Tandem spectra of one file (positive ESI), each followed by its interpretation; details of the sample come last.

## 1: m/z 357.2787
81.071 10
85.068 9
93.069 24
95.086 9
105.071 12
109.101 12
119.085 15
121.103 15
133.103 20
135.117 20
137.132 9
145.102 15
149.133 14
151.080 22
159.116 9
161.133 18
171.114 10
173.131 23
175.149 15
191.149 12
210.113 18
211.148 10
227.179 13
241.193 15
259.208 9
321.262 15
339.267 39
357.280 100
Composition C24H37O2+; not identified further. RT 487 s.

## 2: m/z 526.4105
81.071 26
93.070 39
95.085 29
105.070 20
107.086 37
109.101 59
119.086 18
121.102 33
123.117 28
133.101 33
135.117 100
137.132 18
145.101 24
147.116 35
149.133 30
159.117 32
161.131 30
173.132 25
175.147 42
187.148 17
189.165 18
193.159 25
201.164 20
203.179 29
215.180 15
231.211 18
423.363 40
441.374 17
C30H56NO6+; most likely C30H52O6 as [M+NH4]+. No structure assigned. Confidence 0.79. RT 486 s.
Fragment ions: 81.071: C6H9+ | 93.070: C7H9+ | 95.085: C7H11+ | 105.070: C8H9+ | 107.086: C8H11+ | 109.101: C8H13+ | 119.086: C9H11+ | 137.132: C10H17+ | 145.101: C11H13+ | 173.132: C13H17+ | 187.148: C14H19+ | 189.165: C14H21+ | 193.159: C13H21O+ | 201.164: C15H21+ | 215.180: C16H23+ | 231.211: C17H27+

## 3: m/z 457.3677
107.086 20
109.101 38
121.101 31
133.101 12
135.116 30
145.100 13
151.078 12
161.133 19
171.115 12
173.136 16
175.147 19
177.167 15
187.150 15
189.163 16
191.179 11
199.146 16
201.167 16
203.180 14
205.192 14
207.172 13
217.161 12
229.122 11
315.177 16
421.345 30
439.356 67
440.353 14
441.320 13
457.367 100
Composition C30H49O3+; not identified further. This scan alone may not settle the call. RT 487 s.

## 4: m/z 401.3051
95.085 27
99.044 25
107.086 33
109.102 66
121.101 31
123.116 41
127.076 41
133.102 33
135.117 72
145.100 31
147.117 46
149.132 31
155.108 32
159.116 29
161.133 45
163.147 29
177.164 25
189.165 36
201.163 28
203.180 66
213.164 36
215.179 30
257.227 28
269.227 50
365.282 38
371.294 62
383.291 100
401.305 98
C26H41O3+; most likely C26H40O3 as [M+H]+. No structure assigned. Confidence 0.75. RT 481 s.
Fragment ions: 95.085: C7H11+ | 99.044: C5H7O2+ | 107.086: C8H11+ | 109.102: C8H13+ | 127.076: C7H11O2+ | 145.100: C11H13+ | 177.164: C13H21+ | 213.164: C16H21+ | 215.179: C16H23+ | 257.227: C19H29+ | 269.227: C20H29+ | 365.282: C26H37O+ loss of 2 H2O | 371.294: C25H39O2+ loss of CH2O | 401.305: C26H41O3+ (precursor)

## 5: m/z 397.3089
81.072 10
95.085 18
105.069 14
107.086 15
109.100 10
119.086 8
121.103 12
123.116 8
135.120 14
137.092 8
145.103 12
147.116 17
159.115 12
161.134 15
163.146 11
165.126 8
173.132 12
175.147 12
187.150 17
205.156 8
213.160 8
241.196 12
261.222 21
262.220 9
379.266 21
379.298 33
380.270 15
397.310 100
Composition C27H41O2+; not identified further. RT 491 s.

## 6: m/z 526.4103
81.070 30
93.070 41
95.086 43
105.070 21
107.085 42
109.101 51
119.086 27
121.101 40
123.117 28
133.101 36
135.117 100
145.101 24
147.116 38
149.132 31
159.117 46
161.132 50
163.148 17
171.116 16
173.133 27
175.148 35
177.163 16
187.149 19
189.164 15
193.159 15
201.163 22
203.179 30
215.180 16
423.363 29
C30H56NO6+; most likely C30H52O6 as [M+NH4]+. No structure assigned. Confidence 0.79. RT 486 s.
Fragment ions: 81.070: C6H9+ | 93.070: C7H9+ | 95.086: C7H11+ | 105.070: C8H9+ | 107.085: C8H11+ | 109.101: C8H13+ | 119.086: C9H11+ | 145.101: C11H13+ | 171.116: C13H15+ | 173.133: C13H17+ | 177.163: C13H21+ | 187.149: C14H19+ | 189.164: C14H21+ | 193.159: C13H21O+ | 201.163: C15H21+ | 215.180: C16H23+

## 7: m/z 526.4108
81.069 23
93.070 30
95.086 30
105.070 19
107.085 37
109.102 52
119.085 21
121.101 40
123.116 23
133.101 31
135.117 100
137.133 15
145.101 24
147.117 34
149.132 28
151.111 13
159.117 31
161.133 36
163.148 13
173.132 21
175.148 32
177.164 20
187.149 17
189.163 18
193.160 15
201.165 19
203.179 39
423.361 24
C30H56NO6+; most likely C30H52O6 as [M+NH4]+. No structure assigned. Confidence 0.79. RT 481 s.
Fragment ions: 81.069: C6H9+ | 93.070: C7H9+ | 95.086: C7H11+ | 105.070: C8H9+ | 107.085: C8H11+ | 109.102: C8H13+ | 119.085: C9H11+ | 137.133: C10H17+ | 145.101: C11H13+ | 151.111: C10H15O+ | 173.132: C13H17+ | 177.164: C13H21+ | 187.149: C14H19+ | 189.163: C14H21+ | 201.165: C15H21+

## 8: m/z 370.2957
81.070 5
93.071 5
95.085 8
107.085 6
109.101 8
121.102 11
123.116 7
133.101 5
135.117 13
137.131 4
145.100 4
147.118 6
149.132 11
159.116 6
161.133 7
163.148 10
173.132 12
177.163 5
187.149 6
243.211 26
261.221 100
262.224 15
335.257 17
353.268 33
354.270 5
C21H40NO4+; most likely C21H36O4 as [M+NH4]+. No structure assigned. Confidence 1.00. RT 489 s.
Fragment ions: 81.070: C6H9+ | 95.085: C7H11+ | 107.085: C8H11+ | 109.101: C8H13+ | 145.100: C11H13+ | 173.132: C13H17+ | 177.163: C13H21+ | 243.211: C18H27+ | 261.221: C18H29O+ | 335.257: C21H35O3+ loss of H2O + NH3 | 353.268: C21H37O4+ loss of NH3

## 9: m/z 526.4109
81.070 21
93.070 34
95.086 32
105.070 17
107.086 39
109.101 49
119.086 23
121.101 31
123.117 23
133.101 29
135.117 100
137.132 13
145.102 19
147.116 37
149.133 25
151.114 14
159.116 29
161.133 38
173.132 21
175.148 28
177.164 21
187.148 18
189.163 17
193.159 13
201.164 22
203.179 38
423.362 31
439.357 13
C30H56NO6+; most likely C30H52O6 as [M+NH4]+. No structure assigned. Confidence 0.79. RT 480 s.
Fragment ions: 81.070: C6H9+ | 93.070: C7H9+ | 95.086: C7H11+ | 105.070: C8H9+ | 107.086: C8H11+ | 109.101: C8H13+ | 119.086: C9H11+ | 137.132: C10H17+ | 145.102: C11H13+ | 173.132: C13H17+ | 177.164: C13H21+ | 187.148: C14H19+ | 189.163: C14H21+ | 193.159: C13H21O+ | 201.164: C15H21+

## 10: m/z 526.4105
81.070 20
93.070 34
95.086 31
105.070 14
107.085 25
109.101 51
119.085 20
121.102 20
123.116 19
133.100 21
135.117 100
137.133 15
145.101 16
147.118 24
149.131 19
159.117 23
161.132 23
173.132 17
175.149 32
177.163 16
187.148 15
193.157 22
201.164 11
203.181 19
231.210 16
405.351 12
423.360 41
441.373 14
C30H56NO6+; most likely C30H52O6 as [M+NH4]+. No structure assigned. Confidence 0.79. RT 487 s.
Fragment ions: 81.070: C6H9+ | 93.070: C7H9+ | 95.086: C7H11+ | 105.070: C8H9+ | 107.085: C8H11+ | 109.101: C8H13+ | 119.085: C9H11+ | 137.133: C10H17+ | 145.101: C11H13+ | 173.132: C13H17+ | 177.163: C13H21+ | 187.148: C14H19+ | 201.164: C15H21+ | 231.210: C17H27+

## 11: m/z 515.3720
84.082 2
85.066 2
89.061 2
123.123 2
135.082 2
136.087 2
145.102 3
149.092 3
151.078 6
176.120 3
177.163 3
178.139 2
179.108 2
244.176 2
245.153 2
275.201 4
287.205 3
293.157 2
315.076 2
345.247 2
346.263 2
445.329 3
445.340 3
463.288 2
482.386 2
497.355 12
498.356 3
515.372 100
By mass alone: 149.092 C5H13N2O3+, 136.087 C7H10N3+. No confident formula. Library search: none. RT 482 s.

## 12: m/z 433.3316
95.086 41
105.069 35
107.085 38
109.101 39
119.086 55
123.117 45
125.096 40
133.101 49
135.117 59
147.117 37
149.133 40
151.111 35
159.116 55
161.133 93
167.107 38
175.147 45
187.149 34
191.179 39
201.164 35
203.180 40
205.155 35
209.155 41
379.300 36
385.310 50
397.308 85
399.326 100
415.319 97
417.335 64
Composition C27H45O4+; not identified further. Confidence 1.00. RT 483 s.
Ranked candidates for C27H44O4 [M+H]+: Gitogenin, CC1CCC2(OC1)OC1CC3C4CCC5CC(O)C(O)CC5(C)C4CCC3(C)C1C2C (12%) | something else (88%)
Fragment ions: 95.086: C7H11+ | 105.069: C8H9+ | 107.085: C8H11+ | 109.101: C8H13+ | 119.086: C9H11+ | 125.096: C8H13O+ | 151.111: C10H15O+ | 167.107: C10H15O2+ | 187.149: C14H19+ | 191.179: C14H23+ | 201.164: C15H21+ | 379.300: C27H39O+ loss of 3 H2O | 385.310: C26H41O2+ loss of CH4O2 | 415.319: C27H43O3+ loss of H2O

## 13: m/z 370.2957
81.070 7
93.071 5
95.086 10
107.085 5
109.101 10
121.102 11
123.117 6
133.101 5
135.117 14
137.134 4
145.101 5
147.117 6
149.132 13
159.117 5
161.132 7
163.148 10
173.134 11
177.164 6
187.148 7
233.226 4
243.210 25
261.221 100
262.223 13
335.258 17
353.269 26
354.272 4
C21H40NO4+; most likely C21H36O4 as [M+NH4]+. No structure assigned. Confidence 1.00. RT 492 s.
Fragment ions: 81.070: C6H9+ | 93.071: C7H9+ | 95.086: C7H11+ | 107.085: C8H11+ | 109.101: C8H13+ | 145.101: C11H13+ | 177.164: C13H21+ | 187.148: C14H19+ | 233.226: C17H29+ | 243.210: C18H27+ | 261.221: C18H29O+ | 335.258: C21H35O3+ loss of H2O + NH3 | 353.269: C21H37O4+ loss of NH3

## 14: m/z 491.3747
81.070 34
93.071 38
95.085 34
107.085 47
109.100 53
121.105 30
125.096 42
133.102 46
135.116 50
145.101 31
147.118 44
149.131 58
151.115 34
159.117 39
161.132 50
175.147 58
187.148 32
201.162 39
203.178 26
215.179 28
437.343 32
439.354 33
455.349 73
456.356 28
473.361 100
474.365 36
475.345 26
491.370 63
Best ion formula, uncertain: C30H51O5+. RT 485 s.

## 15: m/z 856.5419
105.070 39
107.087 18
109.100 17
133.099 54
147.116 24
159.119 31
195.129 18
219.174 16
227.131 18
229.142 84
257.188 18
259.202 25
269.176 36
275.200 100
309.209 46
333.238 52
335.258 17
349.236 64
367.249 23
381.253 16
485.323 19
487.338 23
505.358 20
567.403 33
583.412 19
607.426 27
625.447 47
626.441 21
By mass alone: 105.070 C8H9+. No confident formula. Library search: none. RT 484 s.

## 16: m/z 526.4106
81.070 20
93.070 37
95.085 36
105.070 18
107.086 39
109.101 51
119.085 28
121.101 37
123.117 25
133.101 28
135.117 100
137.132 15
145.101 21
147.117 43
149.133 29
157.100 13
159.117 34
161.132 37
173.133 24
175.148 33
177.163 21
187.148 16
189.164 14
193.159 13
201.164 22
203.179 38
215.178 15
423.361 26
C30H56NO6+; most likely C30H52O6 as [M+NH4]+. No structure assigned. Confidence 0.79. RT 479 s.
Fragment ions: 81.070: C6H9+ | 93.070: C7H9+ | 95.085: C7H11+ | 105.070: C8H9+ | 107.086: C8H11+ | 109.101: C8H13+ | 119.085: C9H11+ | 137.132: C10H17+ | 145.101: C11H13+ | 157.100: C12H13+ | 173.133: C13H17+ | 177.163: C13H21+ | 187.148: C14H19+ | 189.164: C14H21+ | 193.159: C13H21O+ | 201.164: C15H21+

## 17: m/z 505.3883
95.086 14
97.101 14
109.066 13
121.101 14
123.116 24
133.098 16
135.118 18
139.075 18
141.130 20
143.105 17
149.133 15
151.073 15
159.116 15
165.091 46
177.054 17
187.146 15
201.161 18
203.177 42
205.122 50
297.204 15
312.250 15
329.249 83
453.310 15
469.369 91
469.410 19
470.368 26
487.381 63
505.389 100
Composition C31H53O5+; not identified further. RT 494 s.

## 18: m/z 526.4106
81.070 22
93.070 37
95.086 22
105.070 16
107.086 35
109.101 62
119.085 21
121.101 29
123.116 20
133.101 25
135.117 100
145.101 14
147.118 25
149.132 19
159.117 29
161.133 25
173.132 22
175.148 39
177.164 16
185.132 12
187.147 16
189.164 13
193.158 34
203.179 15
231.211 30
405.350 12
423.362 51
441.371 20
C30H56NO6+; most likely C30H52O6 as [M+NH4]+. No structure assigned. Confidence 0.79. RT 488 s.
Fragment ions: 81.070: C6H9+ | 93.070: C7H9+ | 95.086: C7H11+ | 105.070: C8H9+ | 107.086: C8H11+ | 109.101: C8H13+ | 119.085: C9H11+ | 145.101: C11H13+ | 173.132: C13H17+ | 177.164: C13H21+ | 185.132: C14H17+ | 187.147: C14H19+ | 189.164: C14H21+ | 193.158: C13H21O+ | 231.211: C17H27+

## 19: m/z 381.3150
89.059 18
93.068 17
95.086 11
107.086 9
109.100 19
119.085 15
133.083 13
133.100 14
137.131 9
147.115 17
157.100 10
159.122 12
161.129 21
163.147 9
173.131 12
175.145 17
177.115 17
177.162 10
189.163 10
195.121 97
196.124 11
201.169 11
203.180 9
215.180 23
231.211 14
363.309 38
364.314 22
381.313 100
Best ion formula, uncertain: C27H41O+. RT 494 s.

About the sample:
Source given for the study: eudicotyledons
Acquired on: Maxis II q-TOF
Preparation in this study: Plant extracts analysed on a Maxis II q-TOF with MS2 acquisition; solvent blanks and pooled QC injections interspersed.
Title: Various plant parts
Accession: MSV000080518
